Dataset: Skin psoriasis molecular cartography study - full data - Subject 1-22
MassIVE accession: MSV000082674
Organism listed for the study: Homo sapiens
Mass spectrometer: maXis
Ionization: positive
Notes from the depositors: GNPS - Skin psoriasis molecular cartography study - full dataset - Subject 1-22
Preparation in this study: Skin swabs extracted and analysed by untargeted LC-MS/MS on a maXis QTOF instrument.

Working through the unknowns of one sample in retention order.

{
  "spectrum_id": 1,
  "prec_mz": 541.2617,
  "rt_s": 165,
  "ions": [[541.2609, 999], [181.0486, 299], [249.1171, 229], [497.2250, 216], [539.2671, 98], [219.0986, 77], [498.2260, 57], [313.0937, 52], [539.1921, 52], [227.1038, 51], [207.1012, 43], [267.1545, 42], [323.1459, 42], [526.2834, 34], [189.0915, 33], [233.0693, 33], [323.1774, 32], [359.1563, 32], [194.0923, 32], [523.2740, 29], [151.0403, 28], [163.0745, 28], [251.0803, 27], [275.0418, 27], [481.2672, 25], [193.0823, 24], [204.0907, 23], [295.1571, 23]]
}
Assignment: Ion formula probably C22H46KO12+. This ion alone may not settle the call.

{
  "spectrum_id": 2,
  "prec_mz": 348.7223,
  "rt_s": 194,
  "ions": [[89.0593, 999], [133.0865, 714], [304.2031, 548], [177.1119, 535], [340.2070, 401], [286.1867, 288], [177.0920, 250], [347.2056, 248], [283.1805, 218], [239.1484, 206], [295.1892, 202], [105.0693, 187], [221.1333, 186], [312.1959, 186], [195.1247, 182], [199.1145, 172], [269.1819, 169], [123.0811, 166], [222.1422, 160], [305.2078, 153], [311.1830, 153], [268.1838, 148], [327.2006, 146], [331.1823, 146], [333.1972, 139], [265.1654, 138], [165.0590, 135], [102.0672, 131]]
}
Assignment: Small ions: 89.0593 C4H9O2+. Possible markers: 89.0593 (polyethylene glycol unit).

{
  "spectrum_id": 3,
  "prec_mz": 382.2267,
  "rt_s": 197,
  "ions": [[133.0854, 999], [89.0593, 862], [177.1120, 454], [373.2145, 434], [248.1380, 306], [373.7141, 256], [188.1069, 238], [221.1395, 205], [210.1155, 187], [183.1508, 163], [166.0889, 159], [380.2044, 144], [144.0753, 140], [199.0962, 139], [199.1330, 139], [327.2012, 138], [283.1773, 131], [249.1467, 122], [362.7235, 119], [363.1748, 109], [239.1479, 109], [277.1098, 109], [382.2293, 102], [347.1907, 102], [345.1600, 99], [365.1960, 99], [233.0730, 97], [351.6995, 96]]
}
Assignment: Losses from the precursor: H2O + NH3 to 347.1907. Small ions: 89.0593 C4H9O2+. Possible markers: 89.0593 (polyethylene glycol unit).

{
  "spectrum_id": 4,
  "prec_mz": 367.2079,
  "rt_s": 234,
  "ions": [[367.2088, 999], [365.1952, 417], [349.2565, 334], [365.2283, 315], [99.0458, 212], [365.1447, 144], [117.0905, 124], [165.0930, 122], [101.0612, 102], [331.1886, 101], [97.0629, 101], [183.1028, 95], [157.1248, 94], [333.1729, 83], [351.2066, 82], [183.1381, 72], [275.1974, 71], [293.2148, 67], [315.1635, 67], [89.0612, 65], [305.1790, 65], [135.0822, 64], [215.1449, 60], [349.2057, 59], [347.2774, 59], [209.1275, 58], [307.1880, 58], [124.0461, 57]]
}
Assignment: Ion formula probably C20H31O6+. A better scan would help confirm this.

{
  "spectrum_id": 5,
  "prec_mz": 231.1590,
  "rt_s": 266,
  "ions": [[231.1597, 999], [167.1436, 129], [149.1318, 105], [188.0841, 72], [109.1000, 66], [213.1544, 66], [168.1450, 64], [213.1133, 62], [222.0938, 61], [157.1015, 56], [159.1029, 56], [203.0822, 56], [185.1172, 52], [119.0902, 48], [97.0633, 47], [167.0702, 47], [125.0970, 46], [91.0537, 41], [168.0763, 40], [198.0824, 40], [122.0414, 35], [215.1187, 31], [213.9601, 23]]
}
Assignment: Likely formula C12H22O4 ([M+H]+, ion C12H23O4+).

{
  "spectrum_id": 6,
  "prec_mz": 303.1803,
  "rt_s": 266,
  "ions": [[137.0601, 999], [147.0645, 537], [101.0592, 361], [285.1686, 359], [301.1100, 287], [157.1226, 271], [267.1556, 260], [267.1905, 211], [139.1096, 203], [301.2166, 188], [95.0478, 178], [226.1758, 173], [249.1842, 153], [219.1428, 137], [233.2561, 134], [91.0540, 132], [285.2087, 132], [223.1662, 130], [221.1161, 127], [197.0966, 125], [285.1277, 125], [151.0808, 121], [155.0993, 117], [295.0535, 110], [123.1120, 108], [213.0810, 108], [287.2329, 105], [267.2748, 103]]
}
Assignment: Ion formula probably C15H27O6+.

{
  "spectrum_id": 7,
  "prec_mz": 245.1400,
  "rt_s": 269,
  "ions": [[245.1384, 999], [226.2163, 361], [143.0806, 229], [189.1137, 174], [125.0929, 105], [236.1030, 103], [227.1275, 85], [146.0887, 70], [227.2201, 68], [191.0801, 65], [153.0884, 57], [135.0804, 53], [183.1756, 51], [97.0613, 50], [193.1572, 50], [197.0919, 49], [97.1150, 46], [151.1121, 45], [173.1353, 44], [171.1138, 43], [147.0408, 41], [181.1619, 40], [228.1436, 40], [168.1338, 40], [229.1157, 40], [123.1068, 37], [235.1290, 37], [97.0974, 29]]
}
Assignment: Ion formula probably C12H21O5+. A better scan would help confirm this.

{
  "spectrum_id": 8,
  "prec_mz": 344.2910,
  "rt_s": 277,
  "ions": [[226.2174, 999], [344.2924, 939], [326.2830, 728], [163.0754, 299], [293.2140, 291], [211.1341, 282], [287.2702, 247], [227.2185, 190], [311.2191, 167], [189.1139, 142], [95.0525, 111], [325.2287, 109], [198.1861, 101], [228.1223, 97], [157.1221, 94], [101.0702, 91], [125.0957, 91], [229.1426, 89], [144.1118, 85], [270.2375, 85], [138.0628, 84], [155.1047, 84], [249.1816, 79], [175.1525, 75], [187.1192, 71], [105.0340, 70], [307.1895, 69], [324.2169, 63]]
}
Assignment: Formula candidates: C18H38N3O3+ 0.84. Top candidate: [M+H]+ of C18H37N3O3. Assuming C18H38N3O3+: main product ions: 326.2830 C18H36N3O2+, 287.2702 C16H35N2O2+, 226.2174 C14H28NO+, 198.1861 C12H24NO+, 163.0754 C10H11O2+, 157.1221 C9H17O2+, 125.0957 C8H13O+, 105.0340 C7H5O+, 101.0702 C4H9N2O+.

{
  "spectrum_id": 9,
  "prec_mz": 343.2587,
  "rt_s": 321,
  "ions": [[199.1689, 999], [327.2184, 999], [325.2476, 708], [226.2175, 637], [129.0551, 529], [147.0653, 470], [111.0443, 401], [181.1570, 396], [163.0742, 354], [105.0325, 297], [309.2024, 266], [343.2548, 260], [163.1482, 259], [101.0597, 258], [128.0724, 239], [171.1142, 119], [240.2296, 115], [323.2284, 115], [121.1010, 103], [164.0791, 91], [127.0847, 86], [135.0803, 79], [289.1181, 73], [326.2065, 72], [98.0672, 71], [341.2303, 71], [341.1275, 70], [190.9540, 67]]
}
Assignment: Ion formula probably C18H35N2O4+.
Annotated peaks: 101.0597 = C5H9O2+; 105.0325 = C7H5O+; 111.0443 = C6H7O2+; 121.1010 = C9H13+; 129.0551 = C6H9O3+; 135.0803 = C9H11O+; 147.0653 = C6H11O4+; 163.0742 = C10H11O2+; 163.1482 = C12H19+; 171.1142 = C8H15N2O2+; 199.1689 = C12H23O2+; 226.2175 = C14H28NO+; 325.2476 = C18H33N2O3+ loss of H2O

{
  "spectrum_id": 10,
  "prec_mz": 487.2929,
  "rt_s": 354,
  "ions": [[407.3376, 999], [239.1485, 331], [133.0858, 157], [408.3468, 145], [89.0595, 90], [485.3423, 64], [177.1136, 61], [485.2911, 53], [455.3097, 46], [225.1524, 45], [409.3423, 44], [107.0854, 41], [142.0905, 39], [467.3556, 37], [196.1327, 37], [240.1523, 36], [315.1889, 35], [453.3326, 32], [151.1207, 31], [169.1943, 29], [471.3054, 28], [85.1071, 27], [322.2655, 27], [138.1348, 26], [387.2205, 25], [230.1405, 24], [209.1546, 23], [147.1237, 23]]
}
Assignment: [M+H]+ of C22H46O9S; probably C12-alkyl-5-ethoxy-sulfate, CCCCCCCCCCCCOCCOCCOCCOCCOCCOS(=O)(=O)O or a near isomer.
Structure candidates for C22H46O9S [M+H]+, most likely first: 72% C12-alkyl-5-ethoxy-sulfate, CCCCCCCCCCCCOCCOCCOCCOCCOCCOS(=O)(=O)O; 28% other
Annotated peaks: 89.0595 = C4H9O2+; 107.0854 = C8H11+; 133.0858 = C6H13O3+; 177.1136 = C8H17O4+; 407.3376 = C22H47O6+ loss of SO3

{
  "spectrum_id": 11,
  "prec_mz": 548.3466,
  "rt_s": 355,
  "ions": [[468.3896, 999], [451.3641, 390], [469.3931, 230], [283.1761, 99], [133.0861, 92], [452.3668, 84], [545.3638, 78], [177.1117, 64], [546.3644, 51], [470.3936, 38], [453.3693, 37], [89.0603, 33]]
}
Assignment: Ion formula probably C24H54NO10S+.
